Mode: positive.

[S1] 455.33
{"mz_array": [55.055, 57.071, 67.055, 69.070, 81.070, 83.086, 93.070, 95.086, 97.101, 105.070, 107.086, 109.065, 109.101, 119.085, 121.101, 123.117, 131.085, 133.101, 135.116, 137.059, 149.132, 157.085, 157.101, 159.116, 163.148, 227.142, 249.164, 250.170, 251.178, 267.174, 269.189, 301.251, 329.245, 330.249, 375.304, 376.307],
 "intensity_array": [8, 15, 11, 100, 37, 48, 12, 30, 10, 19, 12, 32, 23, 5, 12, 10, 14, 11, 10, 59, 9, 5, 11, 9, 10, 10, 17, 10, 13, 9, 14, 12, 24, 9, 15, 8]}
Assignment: Small ions: 163.148 C12H19+, 159.116 C12H15+, 157.101 C12H13+, 157.085 C8H13O3+, 149.132 C11H17+, 135.116 C10H15+, 133.101 C10H13+, 131.085 C10H11+, 123.117 C9H15+, 119.085 C9H11+, 109.101 C8H13+, 109.065 C7H9O+, 107.086 C8H11+, 105.070 C8H9+, 97.101 C7H13+, 95.086 C7H11+, 93.070 C7H9+. Observed at 57.8 min.

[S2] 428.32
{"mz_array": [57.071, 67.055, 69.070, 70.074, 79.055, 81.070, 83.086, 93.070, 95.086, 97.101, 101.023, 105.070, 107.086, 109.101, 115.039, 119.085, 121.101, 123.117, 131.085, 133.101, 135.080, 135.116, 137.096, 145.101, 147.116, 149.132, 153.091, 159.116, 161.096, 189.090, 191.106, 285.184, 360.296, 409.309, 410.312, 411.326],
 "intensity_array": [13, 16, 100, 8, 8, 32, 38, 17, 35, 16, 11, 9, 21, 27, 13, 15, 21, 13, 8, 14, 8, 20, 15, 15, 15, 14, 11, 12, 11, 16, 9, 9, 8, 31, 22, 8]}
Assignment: Small ions: 159.116 C12H15+, 149.132 C11H17+, 147.116 C11H15+, 145.101 C11H13+, 137.096 C9H13O+, 135.116 C10H15+, 135.080 C9H11O+, 133.101 C10H13+, 131.085 C10H11+, 123.117 C9H15+, 119.085 C9H11+, 115.039 C5H7O3+, 109.101 C8H13+, 107.086 C8H11+, 105.070 C8H9+, 101.023 C4H5O3+, 97.101 C7H13+, 95.086 C7H11+, 93.070 C7H9+. Observed at 57.8 min.

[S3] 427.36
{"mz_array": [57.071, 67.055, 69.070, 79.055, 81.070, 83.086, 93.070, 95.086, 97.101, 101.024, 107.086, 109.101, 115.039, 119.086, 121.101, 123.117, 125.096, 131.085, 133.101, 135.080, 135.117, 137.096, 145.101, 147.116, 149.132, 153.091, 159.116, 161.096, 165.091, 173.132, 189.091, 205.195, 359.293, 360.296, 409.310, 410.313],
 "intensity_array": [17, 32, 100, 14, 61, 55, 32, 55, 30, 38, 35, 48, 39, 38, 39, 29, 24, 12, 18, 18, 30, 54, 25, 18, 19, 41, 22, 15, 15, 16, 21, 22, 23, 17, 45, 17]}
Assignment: Small ions: 173.132 C13H17+, 165.091 C10H13O2+, 159.116 C12H15+, 149.132 C11H17+, 147.116 C11H15+, 145.101 C11H13+, 137.096 C9H13O+, 135.117 C10H15+, 135.080 C9H11O+, 133.101 C10H13+, 131.085 C10H11+, 125.096 C8H13O+, 123.117 C9H15+, 119.086 C9H11+, 115.039 C5H7O3+, 109.101 C8H13+, 107.086 C8H11+, 101.024 C4H5O3+, 97.101 C7H13+, 95.086 C7H11+, 93.070 C7H9+. Observed at 57.8 min.

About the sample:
Species: Aspergillus wentii
Mass spectrometer: Q Exactive
Study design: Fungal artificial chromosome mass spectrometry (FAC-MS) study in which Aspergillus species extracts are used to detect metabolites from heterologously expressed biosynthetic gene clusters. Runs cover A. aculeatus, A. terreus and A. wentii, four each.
Data set: FAC-MS A terreus
